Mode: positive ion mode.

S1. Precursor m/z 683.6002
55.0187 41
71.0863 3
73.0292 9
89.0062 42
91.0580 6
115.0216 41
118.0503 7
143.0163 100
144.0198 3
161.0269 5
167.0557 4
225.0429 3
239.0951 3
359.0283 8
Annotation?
By mass alone: 118.0503 C4H8NO3+, 73.0292 C3H5O2+, 55.0187 C3H3O+. Retention 637 s.

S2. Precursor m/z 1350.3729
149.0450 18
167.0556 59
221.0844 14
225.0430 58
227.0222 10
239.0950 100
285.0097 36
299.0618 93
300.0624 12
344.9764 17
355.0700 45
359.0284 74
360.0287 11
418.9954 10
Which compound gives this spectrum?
Reads as siloxane background ion. Retention 634 s.

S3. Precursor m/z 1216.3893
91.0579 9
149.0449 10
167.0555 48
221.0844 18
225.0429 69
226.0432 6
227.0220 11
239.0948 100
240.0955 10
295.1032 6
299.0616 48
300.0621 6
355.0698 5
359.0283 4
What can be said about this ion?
Reads as siloxane background ion. Retention 633 s.

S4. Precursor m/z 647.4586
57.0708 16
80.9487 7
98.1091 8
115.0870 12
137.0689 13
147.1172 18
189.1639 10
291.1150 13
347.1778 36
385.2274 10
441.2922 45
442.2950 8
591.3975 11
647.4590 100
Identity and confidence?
[M+H]+ of C42H63O3P; a weak lead is Irgafos 168, CC(C)(C)c1ccc(OP(Oc2ccc(C(C)(C)C)cc2C(C)(C)C)Oc2ccc(C(C)(C)C)cc2C(C)(C)C)c(C(C)(C)C)c1 or something close to it. Likely class: Benzene and substituted derivatives. Retention 639 s.
Possible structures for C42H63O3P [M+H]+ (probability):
- Irgafos 168, CC(C)(C)c1ccc(OP(Oc2ccc(C(C)(C)C)cc2C(C)(C)C)Oc2ccc(C(C)(C)C)cc2C(C)(C)C)c(C(C)(C)C)c1 (0.47)
- tris(2,6-ditert-butylphenyl) phosphite, CC(C)(C)c1cccc(C(C)(C)C)c1OP(Oc1c(C(C)(C)C)cccc1C(C)(C)C)Oc1c(C(C)(C)C)cccc1C(C)(C)C (0.04)
- other (0.49)
Peak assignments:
- m/z 57.0708 C4H9+
- m/z 147.1172 C11H15+
- m/z 189.1639 C14H21+
- m/z 291.1150 C16H20O3P+
- m/z 347.1778 C20H28O3P+
- m/z 591.3975 C38H56O3P+ (C4H8 lost)
- m/z 647.4590 precursor

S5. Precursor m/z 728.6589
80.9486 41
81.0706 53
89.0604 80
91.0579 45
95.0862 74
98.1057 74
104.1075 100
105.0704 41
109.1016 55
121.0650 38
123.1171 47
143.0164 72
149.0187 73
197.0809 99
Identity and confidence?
By mass alone: 109.1016 C8H13+, 105.0704 C8H9+, 104.1075 C5H14NO+, 95.0862 C7H11+, 89.0604 C4H9O2+, 81.0706 C6H9+. Retention 636 s.

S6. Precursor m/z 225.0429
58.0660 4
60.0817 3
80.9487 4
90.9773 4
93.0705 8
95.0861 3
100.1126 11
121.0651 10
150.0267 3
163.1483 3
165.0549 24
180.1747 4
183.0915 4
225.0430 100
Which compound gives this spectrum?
By mass alone: 93.0705 C7H9+. Retention 635 s.

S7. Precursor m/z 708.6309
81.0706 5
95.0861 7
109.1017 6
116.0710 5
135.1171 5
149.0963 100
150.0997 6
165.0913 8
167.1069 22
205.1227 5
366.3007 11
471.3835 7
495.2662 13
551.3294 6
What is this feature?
Tentative formulas, best first: C47H82NO3+ 0.72. Under C47H82NO3+: assigned ions: 471.3835 C31H51O3+, 366.3007 C22H40NO3+, 205.1227 C13H17O2+, 167.1069 C10H15O2+, 165.0913 C10H13O2+, 149.0963 C10H13O+, 135.1171 C10H15+, 109.1017 C8H13+, 95.0861 C7H11+, 81.0706 C6H9+. Retention 632 s.

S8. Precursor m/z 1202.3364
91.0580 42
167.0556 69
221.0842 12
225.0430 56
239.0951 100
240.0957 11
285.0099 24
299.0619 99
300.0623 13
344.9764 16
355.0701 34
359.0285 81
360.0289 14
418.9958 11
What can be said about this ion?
Reads as siloxane background ion. Retention 629 s.

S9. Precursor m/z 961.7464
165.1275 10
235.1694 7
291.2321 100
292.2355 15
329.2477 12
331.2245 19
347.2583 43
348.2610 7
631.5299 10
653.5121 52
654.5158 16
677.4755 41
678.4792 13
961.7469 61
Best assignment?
No annotation. Retention 635 s.

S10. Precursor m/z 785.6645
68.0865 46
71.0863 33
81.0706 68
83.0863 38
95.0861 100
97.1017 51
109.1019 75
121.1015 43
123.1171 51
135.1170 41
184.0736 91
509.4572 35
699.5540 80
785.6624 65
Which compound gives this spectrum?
By mass alone: 135.1170 C10H15+, 121.1015 C9H13+, 109.1019 C8H13+, 97.1017 C7H13+, 95.0861 C7H11+, 83.0863 C6H11+, 81.0706 C6H9+, 71.0863 C5H11+. Retention 632 s.

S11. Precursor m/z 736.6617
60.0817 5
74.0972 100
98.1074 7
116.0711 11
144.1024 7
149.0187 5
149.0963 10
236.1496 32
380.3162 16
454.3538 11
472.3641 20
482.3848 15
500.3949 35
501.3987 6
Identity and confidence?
By mass alone: 144.1024 C7H14NO2+, 116.0711 C5H10NO2+, 74.0972 C4H12N+. Retention 634 s.

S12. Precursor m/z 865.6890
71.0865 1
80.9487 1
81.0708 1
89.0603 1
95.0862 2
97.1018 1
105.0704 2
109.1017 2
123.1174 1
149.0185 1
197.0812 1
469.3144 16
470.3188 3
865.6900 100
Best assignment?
[M+Na]+ of C53H94O7; a weak lead is CCCCCCCCCCCCCCCCCC(=O)OCC1OC(OC2CCC3(C)C(=CCC4C3CCC3(C)C(C(C)CCC(CC)C(C)C)CCC43)C2)C(O)C(O)C1O or something close to it. Likely class: Steroids and steroid derivatives. Retention 624 s.
Possible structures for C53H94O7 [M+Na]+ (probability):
- CCCCCCCCCCCCCCCCCC(=O)OCC1OC(OC2CCC3(C)C(=CCC4C3CCC3(C)C(C(C)CCC(CC)C(C)C)CCC43)C2)C(O)C(O)C1O (0.62)
- CCCCCCCCCCCCCCCCCCC(=O)OCC1OC(OC2CCC3(C)C(=CCC4C3CCC3(C)C(C(C)CCC(C)C(C)C)CCC43)C2)C(O)C(O)C1O (0.04)
- other (0.34)
Peak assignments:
- m/z 71.0865 C5H11+
- m/z 81.0708 C6H9+
- m/z 95.0862 C7H11+
- m/z 97.1018 C7H13+
- m/z 105.0704 C8H9+
- m/z 109.1017 C8H13+
- m/z 197.0812 C10H13O4+
- m/z 865.6900 precursor

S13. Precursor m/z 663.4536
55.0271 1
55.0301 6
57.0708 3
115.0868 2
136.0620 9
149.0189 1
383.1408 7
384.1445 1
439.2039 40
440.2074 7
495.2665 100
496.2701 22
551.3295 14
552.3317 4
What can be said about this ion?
Likely Tris(2,4-di-tert-butylphenyl)phosphate, CC(C)(C)c1ccc(OP(=O)(Oc2ccc(C(C)(C)C)cc2C(C)(C)C)Oc2ccc(C(C)(C)C)cc2C(C)(C)C)c(C(C)(C)C)c1 (C42H63O4P, [M+H]+). Likely class: Organic phosphoric acids and derivatives. Retention 637 s.
Possible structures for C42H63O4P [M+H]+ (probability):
- Tris(2,4-di-tert-butylphenyl)phosphate, CC(C)(C)c1ccc(OP(=O)(Oc2ccc(C(C)(C)C)cc2C(C)(C)C)Oc2ccc(C(C)(C)C)cc2C(C)(C)C)c(C(C)(C)C)c1 (0.81)
- other (0.19)
Peak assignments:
- m/z 383.1408 C22H24O4P+
- m/z 439.2039 C26H32O4P+
- m/z 495.2665 C30H40O4P+
- m/z 551.3295 C34H48O4P+

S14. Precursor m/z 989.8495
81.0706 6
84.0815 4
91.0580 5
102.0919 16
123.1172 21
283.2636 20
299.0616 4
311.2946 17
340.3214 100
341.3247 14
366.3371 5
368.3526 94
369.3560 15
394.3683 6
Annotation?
By mass alone: 102.0919 C5H12NO+, 81.0706 C6H9+. Retention 626 s.

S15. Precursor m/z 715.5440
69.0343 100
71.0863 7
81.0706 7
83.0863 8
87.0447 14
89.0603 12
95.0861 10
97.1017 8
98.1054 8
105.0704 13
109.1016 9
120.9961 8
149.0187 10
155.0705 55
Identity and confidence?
By mass alone: 109.1016 C8H13+, 105.0704 C8H9+, 97.1017 C7H13+, 95.0861 C7H11+, 89.0603 C4H9O2+, 87.0447 C4H7O2+, 83.0863 C6H11+, 81.0706 C6H9+, 71.0863 C5H11+, 69.0343 C4H5O+. Retention 631 s.

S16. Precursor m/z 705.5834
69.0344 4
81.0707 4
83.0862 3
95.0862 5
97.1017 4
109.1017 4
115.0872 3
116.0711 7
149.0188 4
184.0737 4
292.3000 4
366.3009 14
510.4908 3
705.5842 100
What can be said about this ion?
By mass alone: 116.0711 C5H10NO2+, 115.0872 C5H11N2O+, 109.1017 C8H13+, 97.1017 C7H13+, 95.0862 C7H11+, 83.0862 C6H11+, 81.0707 C6H9+, 69.0344 C4H5O+. Retention 633 s.

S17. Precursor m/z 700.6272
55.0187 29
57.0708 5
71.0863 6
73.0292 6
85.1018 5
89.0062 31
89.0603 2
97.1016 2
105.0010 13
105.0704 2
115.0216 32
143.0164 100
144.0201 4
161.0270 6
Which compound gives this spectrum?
Tentative formulas, best first: C42H86NO4S+ 0.54. Under C42H86NO4S+: peaks explained: 161.0270 C6H9O3S+, 143.0164 C6H7O2S+, 115.0216 C5H7OS+, 105.0010 C3H5O2S+, 89.0062 C3H5OS+, 85.1018 C6H13+, 73.0292 C3H5O2+, 71.0863 C5H11+, 57.0708 C4H9+, 55.0187 C3H3O+. Retention 635 s.

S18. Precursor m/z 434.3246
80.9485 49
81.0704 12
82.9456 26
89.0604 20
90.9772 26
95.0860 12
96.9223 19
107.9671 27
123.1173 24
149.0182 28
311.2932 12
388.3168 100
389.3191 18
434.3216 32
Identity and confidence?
By mass alone: 95.0860 C7H11+, 89.0604 C4H9O2+, 81.0704 C6H9+. Retention 633 s.

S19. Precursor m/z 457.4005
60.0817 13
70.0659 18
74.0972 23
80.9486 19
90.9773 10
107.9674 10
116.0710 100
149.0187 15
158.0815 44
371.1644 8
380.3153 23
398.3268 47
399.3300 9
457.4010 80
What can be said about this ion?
By mass alone: 116.0710 C5H10NO2+, 74.0972 C4H12N+, 70.0659 C4H8N+, 60.0817 C3H10N+. Tentative formulas, best first: C26H53N2O4+ 0.42. Retention 633 s.

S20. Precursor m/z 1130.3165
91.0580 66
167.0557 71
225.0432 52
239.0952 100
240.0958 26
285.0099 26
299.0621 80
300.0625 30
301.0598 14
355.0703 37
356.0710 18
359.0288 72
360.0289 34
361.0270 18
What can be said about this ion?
Reads as siloxane background ion. Retention 626 s.

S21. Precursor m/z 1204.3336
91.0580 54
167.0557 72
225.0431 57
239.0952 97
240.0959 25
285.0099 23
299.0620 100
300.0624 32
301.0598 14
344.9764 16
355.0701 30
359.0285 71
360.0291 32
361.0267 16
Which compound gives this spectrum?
Reads as siloxane background ion. Retention 639 s.

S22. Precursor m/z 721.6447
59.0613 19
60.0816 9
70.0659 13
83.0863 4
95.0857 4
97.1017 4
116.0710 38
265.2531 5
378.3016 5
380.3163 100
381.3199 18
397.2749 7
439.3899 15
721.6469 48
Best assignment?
By mass alone: 116.0710 C5H10NO2+, 70.0659 C4H8N+, 60.0816 C3H10N+, 59.0613 C2H7N2+. Tentative formulas, best first: C44H85N2O5+ 0.29. Retention 638 s.

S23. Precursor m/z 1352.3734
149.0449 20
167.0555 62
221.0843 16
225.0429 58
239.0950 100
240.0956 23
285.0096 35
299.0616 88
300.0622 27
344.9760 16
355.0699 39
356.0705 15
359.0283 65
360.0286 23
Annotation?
Reads as siloxane background ion. Retention 634 s.

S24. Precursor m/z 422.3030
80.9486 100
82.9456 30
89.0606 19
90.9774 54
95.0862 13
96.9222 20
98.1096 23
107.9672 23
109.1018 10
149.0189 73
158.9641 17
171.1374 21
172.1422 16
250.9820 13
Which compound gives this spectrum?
By mass alone: 109.1018 C8H13+, 95.0862 C7H11+, 89.0606 C4H9O2+. Retention 640 s.

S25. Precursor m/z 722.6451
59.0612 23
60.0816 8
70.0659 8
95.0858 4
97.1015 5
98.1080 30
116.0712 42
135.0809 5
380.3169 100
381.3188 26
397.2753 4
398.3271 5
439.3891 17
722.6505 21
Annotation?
By mass alone: 135.0809 C9H11O+, 116.0712 C5H10NO2+, 70.0659 C4H8N+, 60.0816 C3H10N+, 59.0612 C2H7N2+. Retention 624 s.

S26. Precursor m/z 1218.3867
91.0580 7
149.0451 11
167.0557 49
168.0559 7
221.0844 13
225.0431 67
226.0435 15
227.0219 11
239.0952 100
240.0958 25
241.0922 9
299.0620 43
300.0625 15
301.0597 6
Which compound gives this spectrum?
Reads as siloxane background ion. Retention 634 s.

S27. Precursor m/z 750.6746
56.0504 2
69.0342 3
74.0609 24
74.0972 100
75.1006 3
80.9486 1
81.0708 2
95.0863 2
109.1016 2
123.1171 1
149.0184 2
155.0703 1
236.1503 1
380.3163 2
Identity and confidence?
Tentative formulas, best first: C43H93NO6P+ 0.58; C50H88NO3+ 0.41. Under C43H93NO6P+: main product ions: 74.0972 C4H12N+, 74.0609 C3H8NO+. Retention 624 s.

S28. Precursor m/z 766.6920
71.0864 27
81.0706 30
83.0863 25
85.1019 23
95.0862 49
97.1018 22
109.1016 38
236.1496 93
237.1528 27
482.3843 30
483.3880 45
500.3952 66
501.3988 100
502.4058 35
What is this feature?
Best ion formula, uncertain: C47H92NO6+. Retention 625 s.
Peak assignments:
- m/z 71.0864 C5H11+
- m/z 81.0706 C6H9+
- m/z 83.0863 C6H11+
- m/z 85.1019 C6H13+
- m/z 95.0862 C7H11+
- m/z 97.1018 C7H13+
- m/z 109.1016 C8H13+
- m/z 236.1496 C10H22NO5+
- m/z 482.3843 C28H52NO5+
- m/z 500.3952 C28H54NO6+

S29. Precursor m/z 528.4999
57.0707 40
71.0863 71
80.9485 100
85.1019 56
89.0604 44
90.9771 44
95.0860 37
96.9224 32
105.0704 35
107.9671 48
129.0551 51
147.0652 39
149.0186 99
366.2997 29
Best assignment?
Best ion formula, uncertain: C32H66NO4+. Another ion of the same compound would help confirm this. Retention 632 s.
Peak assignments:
- m/z 57.0707 C4H9+
- m/z 71.0863 C5H11+
- m/z 85.1019 C6H13+
- m/z 95.0860 C7H11+
- m/z 105.0704 C8H9+
- m/z 129.0551 C6H9O3+
- m/z 147.0652 C6H11O4+

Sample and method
Species: Mus musculus
Mass spectrometer: Q Exactive Plus
Study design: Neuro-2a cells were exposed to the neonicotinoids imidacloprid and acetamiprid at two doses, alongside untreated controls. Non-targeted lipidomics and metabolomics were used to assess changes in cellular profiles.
Sample metadata: strain: Neuro-2a; treatment: imidacloprid; material: cells
Dataset: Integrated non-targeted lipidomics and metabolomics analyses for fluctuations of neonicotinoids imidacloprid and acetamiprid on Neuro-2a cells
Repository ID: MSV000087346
